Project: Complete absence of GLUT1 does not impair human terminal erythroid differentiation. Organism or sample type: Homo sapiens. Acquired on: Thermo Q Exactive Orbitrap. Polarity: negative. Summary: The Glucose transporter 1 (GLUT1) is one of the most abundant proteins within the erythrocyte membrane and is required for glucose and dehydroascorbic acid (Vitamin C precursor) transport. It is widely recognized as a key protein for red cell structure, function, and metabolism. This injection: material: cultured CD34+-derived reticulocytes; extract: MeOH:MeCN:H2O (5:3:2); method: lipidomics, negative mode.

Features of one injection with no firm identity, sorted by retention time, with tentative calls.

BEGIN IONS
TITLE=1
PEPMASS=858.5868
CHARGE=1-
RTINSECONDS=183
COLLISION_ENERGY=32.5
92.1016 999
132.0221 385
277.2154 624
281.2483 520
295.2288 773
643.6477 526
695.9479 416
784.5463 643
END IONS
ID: Ion formula probably C46H85NO11P-. Likely class: Glycerophospholipids.
Peaks:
- 784.5463 C43H79NO9P-
- 295.2288 C21H29N-•
- 281.2483 C18H33O2-
- 277.2154 C18H29O2-

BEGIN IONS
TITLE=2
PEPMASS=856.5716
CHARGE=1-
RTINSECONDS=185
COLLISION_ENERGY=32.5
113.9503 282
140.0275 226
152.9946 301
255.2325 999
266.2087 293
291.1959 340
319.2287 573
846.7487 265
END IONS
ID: Ion formula probably C46H83NO11P-.
Peaks:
- 319.2287 C23H29N-•
- 291.1959 C18H27O3-
- 255.2325 C16H31O2-
- 152.9946 C3H6O5P-

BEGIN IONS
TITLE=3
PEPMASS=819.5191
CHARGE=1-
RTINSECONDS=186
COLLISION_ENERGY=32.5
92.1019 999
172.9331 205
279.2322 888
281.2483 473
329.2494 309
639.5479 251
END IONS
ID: Ion formula probably C46H76O10P-.

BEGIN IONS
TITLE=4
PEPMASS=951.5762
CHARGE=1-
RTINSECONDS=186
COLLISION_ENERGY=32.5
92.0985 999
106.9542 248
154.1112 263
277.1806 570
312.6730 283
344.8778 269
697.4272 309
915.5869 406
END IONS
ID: Ion formula probably C56H84ClO10-. This ion alone may not settle the call. Much of the strong signal is not assigned to this ion.

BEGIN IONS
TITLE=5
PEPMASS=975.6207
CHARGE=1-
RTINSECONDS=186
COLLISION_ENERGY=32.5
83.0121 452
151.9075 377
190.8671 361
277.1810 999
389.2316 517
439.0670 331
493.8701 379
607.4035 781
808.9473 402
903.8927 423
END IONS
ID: The ion is C58H87O12-. This ion alone may not settle the call. Much of the strong signal is not assigned to this ion.

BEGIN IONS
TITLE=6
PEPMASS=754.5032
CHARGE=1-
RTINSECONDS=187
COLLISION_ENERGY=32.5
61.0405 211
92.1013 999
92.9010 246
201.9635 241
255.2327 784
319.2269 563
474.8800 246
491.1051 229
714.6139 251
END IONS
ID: Ion formula probably C41H73NO9P-. Much of the strong signal is not assigned to this ion.

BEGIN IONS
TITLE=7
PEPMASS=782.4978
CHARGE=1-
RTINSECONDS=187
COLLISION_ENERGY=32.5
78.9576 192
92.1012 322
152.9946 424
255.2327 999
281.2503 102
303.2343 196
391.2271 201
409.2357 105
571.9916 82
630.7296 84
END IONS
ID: Probably PE 36:5, C41H72NO8P, as [M+HCOO]-. This ion alone may not settle the call.
Peaks:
- 391.2271 C26H31O3-
- 255.2327 C16H31O2-
- 152.9946 C3H6O5P-

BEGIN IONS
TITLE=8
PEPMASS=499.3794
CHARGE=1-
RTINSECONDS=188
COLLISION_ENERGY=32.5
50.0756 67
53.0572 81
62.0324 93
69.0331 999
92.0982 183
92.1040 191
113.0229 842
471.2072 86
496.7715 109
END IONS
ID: The ion is C32H51O4-.

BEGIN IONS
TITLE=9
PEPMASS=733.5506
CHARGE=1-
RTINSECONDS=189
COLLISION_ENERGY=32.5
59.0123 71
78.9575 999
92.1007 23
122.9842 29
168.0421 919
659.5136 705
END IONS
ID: The ion is C39H78N2O8P-.

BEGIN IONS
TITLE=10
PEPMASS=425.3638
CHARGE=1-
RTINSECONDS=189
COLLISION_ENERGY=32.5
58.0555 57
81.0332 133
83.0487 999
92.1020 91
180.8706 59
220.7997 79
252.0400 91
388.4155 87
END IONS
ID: Ion formula probably C26H49O4-. This scan alone may not settle the call. Much of the strong signal is not assigned to this ion.

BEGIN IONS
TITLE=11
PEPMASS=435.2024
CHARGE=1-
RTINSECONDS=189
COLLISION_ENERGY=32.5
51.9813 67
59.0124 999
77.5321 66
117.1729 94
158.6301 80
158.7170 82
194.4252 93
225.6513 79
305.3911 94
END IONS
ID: Ion formula probably C23H31O8-. This scan alone may not settle the call.

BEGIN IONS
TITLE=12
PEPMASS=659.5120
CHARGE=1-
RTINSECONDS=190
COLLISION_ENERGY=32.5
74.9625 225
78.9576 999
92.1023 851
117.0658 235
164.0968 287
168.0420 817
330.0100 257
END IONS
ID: Ion formula probably C36H72N2O6P-. Much of the strong signal is not assigned to this ion.

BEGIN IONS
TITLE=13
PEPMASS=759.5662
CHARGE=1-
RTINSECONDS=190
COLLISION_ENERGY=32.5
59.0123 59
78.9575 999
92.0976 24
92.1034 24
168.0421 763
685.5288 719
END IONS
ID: The ion is C41H80N2O8P-.

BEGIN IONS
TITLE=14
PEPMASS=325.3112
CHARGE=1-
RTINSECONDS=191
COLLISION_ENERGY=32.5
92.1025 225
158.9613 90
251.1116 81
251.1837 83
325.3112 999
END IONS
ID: Ion formula probably C21H41O2-.

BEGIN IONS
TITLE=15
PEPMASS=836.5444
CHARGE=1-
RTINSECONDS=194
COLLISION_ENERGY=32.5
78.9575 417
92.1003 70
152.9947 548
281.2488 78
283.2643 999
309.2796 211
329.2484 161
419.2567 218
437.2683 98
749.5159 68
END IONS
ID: The ion is C46H79NO10P-.

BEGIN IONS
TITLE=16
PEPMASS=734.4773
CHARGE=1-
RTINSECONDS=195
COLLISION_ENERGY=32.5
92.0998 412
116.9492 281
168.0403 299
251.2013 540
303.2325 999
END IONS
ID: Tentatively the lipid PE 36:6 (C41H70NO8P, [M-H]-).
Peaks:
- 303.2325 C20H31O2-
- 251.2013 C16H27O2-

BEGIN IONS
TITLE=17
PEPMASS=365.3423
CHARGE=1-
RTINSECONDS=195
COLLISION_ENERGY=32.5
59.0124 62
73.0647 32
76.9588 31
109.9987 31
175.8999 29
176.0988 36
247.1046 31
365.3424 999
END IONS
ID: Ion formula probably C24H45O2-.

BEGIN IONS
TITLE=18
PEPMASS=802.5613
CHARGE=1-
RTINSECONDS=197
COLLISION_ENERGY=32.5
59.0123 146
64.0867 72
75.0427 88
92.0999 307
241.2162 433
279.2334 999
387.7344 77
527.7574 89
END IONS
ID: The ion is C43H81NO10P-. This scan alone may not settle the call.

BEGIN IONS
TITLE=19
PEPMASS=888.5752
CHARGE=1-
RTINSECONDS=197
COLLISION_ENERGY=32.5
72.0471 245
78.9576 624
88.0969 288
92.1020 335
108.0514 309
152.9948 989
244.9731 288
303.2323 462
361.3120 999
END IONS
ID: Ion formula probably C50H83NO10P-. This scan alone may not settle the call.

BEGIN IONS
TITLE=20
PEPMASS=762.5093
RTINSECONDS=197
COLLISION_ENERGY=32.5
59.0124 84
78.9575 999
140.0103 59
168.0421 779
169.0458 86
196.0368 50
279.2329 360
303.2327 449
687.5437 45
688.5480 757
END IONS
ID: Ion formula probably C43H73NO8P-. Much of the strong signal is not assigned to this ion. The spectrum may be mixed.

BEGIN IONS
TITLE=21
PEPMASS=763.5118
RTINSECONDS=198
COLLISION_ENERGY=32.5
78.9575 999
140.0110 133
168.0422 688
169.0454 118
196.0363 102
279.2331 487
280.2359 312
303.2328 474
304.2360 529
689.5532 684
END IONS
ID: Ion formula probably C43H73NO8P-. The selected precursor is its M+1 isotope peak. The spectrum may be mixed.

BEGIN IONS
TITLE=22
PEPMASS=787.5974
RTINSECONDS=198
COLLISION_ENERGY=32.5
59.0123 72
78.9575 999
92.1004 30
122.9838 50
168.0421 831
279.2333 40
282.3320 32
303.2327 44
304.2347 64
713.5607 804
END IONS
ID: The ion is C43H84N2O8P-.

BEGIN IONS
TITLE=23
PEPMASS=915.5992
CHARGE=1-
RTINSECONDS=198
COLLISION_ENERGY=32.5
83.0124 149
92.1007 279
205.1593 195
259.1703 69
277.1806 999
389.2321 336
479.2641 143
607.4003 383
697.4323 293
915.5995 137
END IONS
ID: [M-H]- of C56H84O10; best candidate, uncertain: CC(C)(C)c1cc(CCC(=O)OCC(CO)(COC(=O)CCc2cc(C(C)(C)C)c(O)c(C(C)(C)C)c2)COC(=O)CCc2cc(C(C)(C)C)c(O)c(C(C)(C)C)c2)cc(C(C)(C)C)c1O.
Ranked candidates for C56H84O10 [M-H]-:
- CC(C)(C)c1cc(CCC(=O)OCC(CO)(COC(=O)CCc2cc(C(C)(C)C)c(O)c(C(C)(C)C)c2)COC(=O)CCc2cc(C(C)(C)C)c(O)c(C(C)(C)C)c2)cc(C(C)(C)C)c1O, p=55%
- something else, p=45%
Peaks:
- 915.5995 C56H83O10- (precursor)
- 479.2641 C26H39O8-
- 389.2321 C23H33O5-
- 277.1806 C17H25O3-
- 205.1593 C14H21O-

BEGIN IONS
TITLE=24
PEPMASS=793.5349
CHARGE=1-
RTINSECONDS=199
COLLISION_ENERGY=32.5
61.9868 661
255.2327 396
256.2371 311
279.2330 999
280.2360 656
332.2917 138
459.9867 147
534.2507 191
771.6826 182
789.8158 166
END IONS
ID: Ion formula probably C42H80ClNO8P-. The selected precursor is its M+1 isotope peak.

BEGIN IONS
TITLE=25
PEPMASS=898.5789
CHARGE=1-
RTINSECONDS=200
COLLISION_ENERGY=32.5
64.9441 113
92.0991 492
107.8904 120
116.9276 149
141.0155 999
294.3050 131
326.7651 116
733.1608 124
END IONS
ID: Ion formula probably C48H85NO12P-. This ion alone may not settle the call. Much of the strong signal is not assigned to this ion.

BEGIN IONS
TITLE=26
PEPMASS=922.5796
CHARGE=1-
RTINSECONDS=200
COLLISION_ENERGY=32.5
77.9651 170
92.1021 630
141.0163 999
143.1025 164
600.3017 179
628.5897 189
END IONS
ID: Ion formula probably C48H86NNaO12P-. This ion alone may not settle the call.
Peaks:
- 141.0163 C4H6NaO4-

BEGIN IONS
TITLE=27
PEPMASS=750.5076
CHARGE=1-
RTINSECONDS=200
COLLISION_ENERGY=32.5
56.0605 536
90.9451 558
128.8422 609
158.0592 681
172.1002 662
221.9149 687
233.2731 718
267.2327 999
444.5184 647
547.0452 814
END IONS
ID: Ion formula probably C42H73NO8P-.

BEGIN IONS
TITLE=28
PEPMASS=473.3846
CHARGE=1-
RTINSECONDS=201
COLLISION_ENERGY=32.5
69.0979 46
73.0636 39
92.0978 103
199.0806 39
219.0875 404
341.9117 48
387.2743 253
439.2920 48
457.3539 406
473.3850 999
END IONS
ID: Candidate ion formulas, none certain: C28H49N4O2- 0.13.

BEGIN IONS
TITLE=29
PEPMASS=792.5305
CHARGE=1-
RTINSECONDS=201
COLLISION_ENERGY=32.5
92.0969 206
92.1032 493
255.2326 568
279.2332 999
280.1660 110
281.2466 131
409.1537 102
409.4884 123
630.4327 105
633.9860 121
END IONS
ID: Ion formula probably C42H80ClNO8P-.

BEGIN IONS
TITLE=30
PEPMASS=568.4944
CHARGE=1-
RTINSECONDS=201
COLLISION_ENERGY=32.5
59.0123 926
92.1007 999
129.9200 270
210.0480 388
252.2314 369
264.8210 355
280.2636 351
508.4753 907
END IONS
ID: The ion is C34H66NO5-. Much of the strong signal is not assigned to this ion.

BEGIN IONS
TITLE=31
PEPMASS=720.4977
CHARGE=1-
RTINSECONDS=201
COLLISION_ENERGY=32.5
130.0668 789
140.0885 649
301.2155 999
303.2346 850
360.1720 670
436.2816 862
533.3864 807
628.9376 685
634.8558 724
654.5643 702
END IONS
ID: Tentatively the lipid PE O-36:6 (C41H72NO7P, [M-H]-).

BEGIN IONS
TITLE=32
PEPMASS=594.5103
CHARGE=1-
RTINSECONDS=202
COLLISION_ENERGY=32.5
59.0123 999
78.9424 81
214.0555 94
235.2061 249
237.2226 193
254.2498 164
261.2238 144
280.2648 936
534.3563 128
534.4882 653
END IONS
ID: Ion formula probably C36H68NO5-. This scan alone may not settle the call.

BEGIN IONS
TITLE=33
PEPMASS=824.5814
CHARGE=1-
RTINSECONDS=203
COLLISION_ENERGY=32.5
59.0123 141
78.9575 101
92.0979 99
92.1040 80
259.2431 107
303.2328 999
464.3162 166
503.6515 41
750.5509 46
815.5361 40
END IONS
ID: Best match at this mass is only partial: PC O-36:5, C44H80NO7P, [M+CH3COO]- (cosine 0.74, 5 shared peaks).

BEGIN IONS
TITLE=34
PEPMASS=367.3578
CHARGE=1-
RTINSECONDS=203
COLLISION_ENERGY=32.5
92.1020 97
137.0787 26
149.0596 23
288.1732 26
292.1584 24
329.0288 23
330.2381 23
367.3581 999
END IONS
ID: Ion formula probably C24H47O2-.
